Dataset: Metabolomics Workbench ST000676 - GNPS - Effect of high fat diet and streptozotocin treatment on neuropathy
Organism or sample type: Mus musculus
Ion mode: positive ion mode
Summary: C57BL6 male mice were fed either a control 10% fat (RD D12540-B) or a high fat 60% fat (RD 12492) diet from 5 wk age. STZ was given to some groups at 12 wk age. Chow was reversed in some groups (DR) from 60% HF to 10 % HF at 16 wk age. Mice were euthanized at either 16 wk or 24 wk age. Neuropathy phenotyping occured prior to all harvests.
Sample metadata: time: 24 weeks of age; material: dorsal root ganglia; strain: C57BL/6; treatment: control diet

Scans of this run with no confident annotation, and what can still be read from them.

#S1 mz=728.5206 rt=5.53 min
mz:728.5214 ab:100 C40H75NO8P+ (precursor)
mz:710.6414 ab:2
mz:710.5955 ab:2
mz:599.5073 ab:2
mz:548.5313 ab:2
mz:339.2898 ab:2 C21H39O3+
mz:338.3805 ab:4
mz:264.2664 ab:2
mz:184.0733 ab:12 C5H15NO4P+
mz:146.9849 ab:2 C4H4O4P+
Annotation: Likely the lipid PC 32:3 (C40H74NO8P, [M+H]+).

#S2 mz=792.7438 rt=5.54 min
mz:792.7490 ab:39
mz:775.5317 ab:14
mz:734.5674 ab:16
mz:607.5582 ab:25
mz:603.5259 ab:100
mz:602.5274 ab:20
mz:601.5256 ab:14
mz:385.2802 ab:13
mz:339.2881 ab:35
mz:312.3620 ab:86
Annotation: Ion formula probably C50H98NO5+. This scan alone may not settle the call.

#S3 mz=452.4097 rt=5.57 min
mz:452.4089 ab:100 C28H54NO3+ (precursor)
mz:435.3682 ab:2
mz:394.4023 ab:2 C26H52NO+ (loss of C2H2O2)
mz:200.1292 ab:3 C10H18NO3+
mz:182.1167 ab:31 C10H16NO2+
mz:100.0396 ab:7 C4H6NO2+
mz:83.0876 ab:1
Annotation: Ion C28H54NO3+, likely [M+H]+ of C28H53NO3; structure open.
Chance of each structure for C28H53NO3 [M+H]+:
CCCCCCCCCCCCCCCCCCOC(=O)CCC(=O)NC1CCCCC1 (in silico): 0.21
not listed: 0.79

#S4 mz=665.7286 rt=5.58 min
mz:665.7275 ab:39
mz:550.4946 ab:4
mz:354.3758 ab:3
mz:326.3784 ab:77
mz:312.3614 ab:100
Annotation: Formula candidates: C44H93N2O+ (65% of fragment height).

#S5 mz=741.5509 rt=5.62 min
mz:741.5471 ab:100 C39H79N2NaO7P+ (precursor)
mz:682.4753 ab:17 C36H70NNaO7P+ (loss of C3H9N)
mz:558.4828 ab:11
mz:388.3521 ab:1
mz:327.3716 ab:1 C21H47N2+
Annotation: Ion C39H79N2NaO7P+, likely [M+Na]+ of C39H79N2O7P; structure open. Class: Sphingolipids.

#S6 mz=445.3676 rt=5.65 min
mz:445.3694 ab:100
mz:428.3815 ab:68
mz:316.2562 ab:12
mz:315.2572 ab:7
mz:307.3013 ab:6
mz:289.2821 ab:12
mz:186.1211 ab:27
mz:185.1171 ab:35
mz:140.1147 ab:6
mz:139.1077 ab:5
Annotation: Ion formula probably C29H49O3+. This scan alone may not settle the call.

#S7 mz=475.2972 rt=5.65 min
mz:475.2971 ab:81 C28H44O4P+ (precursor)
mz:419.2347 ab:61 C24H36O4P+ (loss of C4H8)
mz:363.1718 ab:100 C20H28O4P+
mz:307.1096 ab:49 C16H20O4P+
mz:251.0470 ab:41 C12H12O4P+
Annotation: [M+H]+ of C28H43O4P; best candidate, uncertain: bis(2,4-ditert-butylphenyl) hydrogen phosphate, CC(C)(C)c1ccc(OP(=O)(O)Oc2ccc(C(C)(C)C)cc2C(C)(C)C)c(C(C)(C)C)c1. Class: Organic phosphoric acids and derivatives.
Chance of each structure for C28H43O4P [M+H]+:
bis(2,4-ditert-butylphenyl) hydrogen phosphate, CC(C)(C)c1ccc(OP(=O)(O)Oc2ccc(C(C)(C)C)cc2C(C)(C)C)c(C(C)(C)C)c1: 0.59
not listed: 0.41

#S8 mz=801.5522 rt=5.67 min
mz:801.5523 ab:100 C48H73N4O6+ (precursor)
mz:784.5298 ab:13 C48H70N3O6+ (loss of NH3)
mz:219.1737 ab:72 C15H23O+
Annotation: [M+NH4]+ of C48H69N3O6; best candidate, uncertain: Irganox 3114, CC(C)(C)c1cc(Cn2c(=O)n(Cc3cc(C(C)(C)C)c(O)c(C(C)(C)C)c3)c(=O)n(Cc3cc(C(C)(C)C)c(O)c(C(C)(C)C)c3)c2=O)cc(C(C)(C)C)c1O. Class: Benzene and substituted derivatives.
Chance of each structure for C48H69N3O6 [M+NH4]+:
Irganox 3114, CC(C)(C)c1cc(Cn2c(=O)n(Cc3cc(C(C)(C)C)c(O)c(C(C)(C)C)c3)c(=O)n(Cc3cc(C(C)(C)C)c(O)c(C(C)(C)C)c3)c2=O)cc(C(C)(C)C)c1O: 0.65
not listed: 0.35

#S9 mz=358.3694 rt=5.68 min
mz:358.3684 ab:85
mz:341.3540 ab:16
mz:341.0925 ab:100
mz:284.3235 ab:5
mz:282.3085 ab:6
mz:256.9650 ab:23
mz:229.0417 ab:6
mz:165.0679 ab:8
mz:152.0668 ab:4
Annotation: The ion is C22H48NO2+. This scan alone may not settle the call. Some main peaks are unassigned, so the spectrum may be mixed.

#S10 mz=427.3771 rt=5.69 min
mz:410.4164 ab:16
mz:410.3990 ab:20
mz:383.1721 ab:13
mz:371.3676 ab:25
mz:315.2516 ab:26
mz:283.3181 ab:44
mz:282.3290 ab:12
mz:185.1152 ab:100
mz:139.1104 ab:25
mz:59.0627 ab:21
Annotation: The ion is C26H51O4+. This scan alone may not settle the call.

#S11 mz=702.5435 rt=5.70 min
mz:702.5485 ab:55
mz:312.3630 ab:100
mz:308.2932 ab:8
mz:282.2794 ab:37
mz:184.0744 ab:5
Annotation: Formula candidates: C39H77NO7P+ (93% of fragment height). The first would be C39H76NO7P as [M+H]+. Under C39H77NO7P+: fragment formulas: 312.3630 C21H46N+, 308.2932 C20H38NO+, 282.2794 C18H36NO+, 184.0744 C5H15NO4P+.

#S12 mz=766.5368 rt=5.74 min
mz:766.5357 ab:63 C43H77NO8P+ (precursor)
mz:749.5105 ab:12 C43H74O8P+ (loss of NH3)
mz:625.5189 ab:7 C41H69O4+
mz:623.5026 ab:100
mz:298.3469 ab:8 C20H44N+
Annotation: Ion formula probably C43H77NO8P+.

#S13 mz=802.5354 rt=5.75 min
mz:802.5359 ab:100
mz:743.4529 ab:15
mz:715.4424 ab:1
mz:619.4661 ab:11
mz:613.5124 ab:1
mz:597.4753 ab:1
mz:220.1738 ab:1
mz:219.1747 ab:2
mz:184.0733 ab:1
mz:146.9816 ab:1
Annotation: Ion formula probably C44H78NNaO8P+.

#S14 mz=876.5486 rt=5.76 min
mz:876.5472 ab:100 C50H80NNaO8P+ (precursor)
mz:817.4821 ab:10 C47H71NaO8P+ (loss of C3H9N)
mz:693.4780 ab:12
mz:691.6506 ab:4
mz:616.5359 ab:2
mz:603.5255 ab:1
mz:599.5287 ab:1
mz:599.5031 ab:2
mz:577.5313 ab:2
mz:486.4231 ab:2
Annotation: Likely the lipid PC 42:10 (C50H80NO8P, [M+Na]+).

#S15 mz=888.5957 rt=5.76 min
mz:871.5703 ab:4
mz:830.5703 ab:100 C45H83O11P+•
mz:611.5350 ab:14
mz:184.0722 ab:9
Annotation: Ion C47H87NO12P+, likely [M+NH4]+ of C47H83O12P; structure open. This scan alone may not settle the call.

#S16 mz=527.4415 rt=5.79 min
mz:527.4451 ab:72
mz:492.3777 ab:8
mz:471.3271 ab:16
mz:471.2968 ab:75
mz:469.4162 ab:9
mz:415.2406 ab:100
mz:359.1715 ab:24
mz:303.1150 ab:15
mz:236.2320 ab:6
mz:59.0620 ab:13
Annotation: The ion is C30H59N2O5+. This ion alone may not settle the call.

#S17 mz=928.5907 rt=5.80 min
mz:928.5911 ab:22 C49H87NO13P+ (precursor)
mz:911.5646 ab:17 C49H84O13P+ (loss of NH3)
mz:651.5349 ab:100
Annotation: Tentatively the lipid PI 40:6 (C49H83O13P, [M+NH4]+).

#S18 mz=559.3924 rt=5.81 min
mz:559.3958 ab:32 C34H56O4P+ (precursor)
mz:503.3294 ab:100 C30H48O4P+ (loss of C4H8)
mz:447.2632 ab:31
mz:391.2039 ab:36 C22H32O4P+
mz:335.1326 ab:3
Annotation: Ion C34H56O4P+, likely [M+H]+ of C34H55O4P; structure open.

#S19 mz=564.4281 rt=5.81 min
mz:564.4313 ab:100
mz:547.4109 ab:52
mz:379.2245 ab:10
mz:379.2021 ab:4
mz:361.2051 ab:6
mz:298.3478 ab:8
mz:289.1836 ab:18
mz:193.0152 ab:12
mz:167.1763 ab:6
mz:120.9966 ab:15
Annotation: The ion is C30H62NO6S+. This scan alone may not settle the call.

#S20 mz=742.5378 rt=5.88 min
mz:742.5372 ab:91 C41H77NO8P+ (precursor)
mz:725.5130 ab:14 C41H74O8P+ (loss of NH3)
mz:601.5209 ab:16 C39H69O4+
mz:599.5034 ab:100 C39H67O4+
mz:313.2749 ab:9 C19H37O3+
Annotation: [M+NH4]+ of C41H73O8P; a weak lead is CCCCCC=CCC=CCC=CCC=CCCCC(=O)OC(COC(=O)CCCCCCCCCCCCCCC)COP(=O)(O)OCC or something close to it. Class: Glycerophospholipids.
Chance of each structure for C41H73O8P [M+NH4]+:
CCCCCC=CCC=CCC=CCC=CCCCC(=O)OC(COC(=O)CCCCCCCCCCCCCCC)COP(=O)(O)OCC: 0.52
CCCCCC=CCC=CCC=CCC=CCCCC(=O)OCC(COP(=O)(O)OCC)OC(=O)CCCCCCCCCCCCCCC (in silico): 0.03
not listed: 0.45

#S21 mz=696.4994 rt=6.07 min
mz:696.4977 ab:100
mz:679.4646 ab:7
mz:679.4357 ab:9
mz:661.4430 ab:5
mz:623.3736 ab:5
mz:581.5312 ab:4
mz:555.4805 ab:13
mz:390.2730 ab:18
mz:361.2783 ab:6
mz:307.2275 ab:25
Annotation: The ion is C39H71NO7P+. This scan alone may not settle the call.

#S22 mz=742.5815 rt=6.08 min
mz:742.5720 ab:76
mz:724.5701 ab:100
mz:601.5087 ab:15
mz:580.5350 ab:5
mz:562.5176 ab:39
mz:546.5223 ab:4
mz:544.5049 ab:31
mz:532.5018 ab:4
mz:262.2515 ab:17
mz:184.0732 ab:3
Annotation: Neutral losses: H2O to 724.5701, C6H12O6 to 562.5176. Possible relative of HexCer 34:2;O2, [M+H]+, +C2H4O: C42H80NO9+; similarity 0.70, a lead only.

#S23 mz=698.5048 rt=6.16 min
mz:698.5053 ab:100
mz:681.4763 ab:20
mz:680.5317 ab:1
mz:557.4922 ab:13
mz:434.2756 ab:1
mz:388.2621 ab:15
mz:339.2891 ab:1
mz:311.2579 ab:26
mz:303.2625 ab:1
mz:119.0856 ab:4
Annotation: Neutral losses: NH3 to 681.4763. By mass alone: 119.0856 C9H11+.

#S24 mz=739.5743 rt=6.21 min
mz:739.5719 ab:100 C40H81N2NaO6P+ (precursor)
mz:680.4972 ab:25 C37H72NNaO6P+ (loss of C3H9N)
mz:556.5046 ab:15 C35H67NNaO2+
Annotation: Ion C40H81N2NaO6P+, likely [M+Na]+ of C40H81N2O6P; structure open. Class: Sphingolipids.

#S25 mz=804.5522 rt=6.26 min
mz:804.5522 ab:100 C44H80NNaO8P+ (precursor)
mz:745.4756 ab:16 C41H71NaO8P+ (loss of C3H9N)
mz:621.4843 ab:15
mz:619.5566 ab:1
mz:599.5036 ab:1
mz:146.9809 ab:1 C2H5NaO4P+
Annotation: Ion C44H80NNaO8P+, likely [M+Na]+ of C44H80NO8P; structure open. Class: Glycerophospholipids.

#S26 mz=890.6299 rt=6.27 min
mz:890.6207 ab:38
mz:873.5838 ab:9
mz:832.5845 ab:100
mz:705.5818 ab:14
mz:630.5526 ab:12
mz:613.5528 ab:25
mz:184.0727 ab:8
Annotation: Ion formula probably C48H90NO11S+. The selected precursor is its M+2 isotope peak.

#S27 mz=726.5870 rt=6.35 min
mz:726.5870 ab:60 C42H80NO8+ (precursor)
mz:708.5767 ab:100 C42H78NO7+ (loss of H2O)
mz:564.5345 ab:7 C36H70NO3+
mz:546.5225 ab:44 C36H68NO2+
mz:528.5134 ab:12 C36H66NO+
mz:280.2632 ab:3
mz:262.2522 ab:30 C18H32N+
Annotation: Tentatively the lipid HexCer 36:2;O2 (C42H79NO8, [M+H]+).

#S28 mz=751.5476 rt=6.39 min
mz:751.5391 ab:16
mz:579.5338 ab:100 C37H71O4+
Annotation: Ion formula probably C40H80O10P+.

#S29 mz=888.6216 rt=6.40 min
mz:888.6182 ab:40 C48H90NO11S+ (precursor)
mz:870.6116 ab:4
mz:808.6642 ab:34 C48H90NO8+ (loss of SO3)
mz:790.6538 ab:100 C48H88NO7+ (loss of H2O4S)
mz:646.6110 ab:5 C42H80NO3+
mz:628.5971 ab:26
mz:610.5905 ab:8 C42H76NO+
mz:264.2669 ab:4
mz:262.2504 ab:8
Annotation: Tentatively the lipid SHexCer 42:3;O2 (C48H89NO11S, [M+H]+).

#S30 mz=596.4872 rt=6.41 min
mz:596.4901 ab:100 C35H66NO6+ (precursor)
mz:579.4661 ab:42
mz:561.4560 ab:39
mz:533.4576 ab:10 C34H61O4+ (loss of CH5NO2)
mz:477.3946 ab:9 C30H53O4+
mz:309.1700 ab:31 C17H25O5+
mz:291.1575 ab:7 C17H23O4+
mz:225.1122 ab:23 C12H17O4+
mz:207.1022 ab:25 C12H15O3+
mz:165.0900 ab:7 C10H13O2+
Annotation: Ion formula probably C35H66NO6+.
